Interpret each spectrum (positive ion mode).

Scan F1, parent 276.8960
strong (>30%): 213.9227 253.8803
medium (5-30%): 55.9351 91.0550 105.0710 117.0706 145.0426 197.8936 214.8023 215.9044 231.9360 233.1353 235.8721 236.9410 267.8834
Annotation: Likely inorganic or metal-containing ion. (p = 0.80). Retention time: 496 s.

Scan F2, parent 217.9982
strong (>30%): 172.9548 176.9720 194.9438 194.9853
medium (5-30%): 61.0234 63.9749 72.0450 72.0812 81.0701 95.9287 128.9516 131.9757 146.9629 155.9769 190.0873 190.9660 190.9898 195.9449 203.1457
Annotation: Likely inorganic or metal-containing ion. (p = 0.80). Retention time: 497 s.

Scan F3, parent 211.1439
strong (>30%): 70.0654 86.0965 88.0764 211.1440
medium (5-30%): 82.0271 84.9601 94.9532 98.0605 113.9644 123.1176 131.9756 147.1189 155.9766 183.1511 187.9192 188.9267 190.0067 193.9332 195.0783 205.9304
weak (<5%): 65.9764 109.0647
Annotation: Ion formula probably C11H19N2O2+. This spectrum alone may not be enough to confirm it. (p = 0.63). Retention time: 495 s.
Candidates for C11H18N2O2 [M+H]+, with the chance of each: Cyclo(proline-leucine), CC(C)CC1NC(=O)C2CCCN2C1=O, p=21%; not listed, p=79%

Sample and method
Organism: Mus musculus
Mass spectrometer: Q Exactive
Medium: high-fat diet
Genotype: Ldlr knockout
Material: feces
Treatment: air (control)
Method: RPLC positive mode Q Exactive
Health: healthy
Time: age 15.5 weeks
Data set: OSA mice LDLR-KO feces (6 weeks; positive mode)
Keywords: sleep apnea, atherosclerosis, gut microbiome, gut metabolome, metabolic diseases
Repository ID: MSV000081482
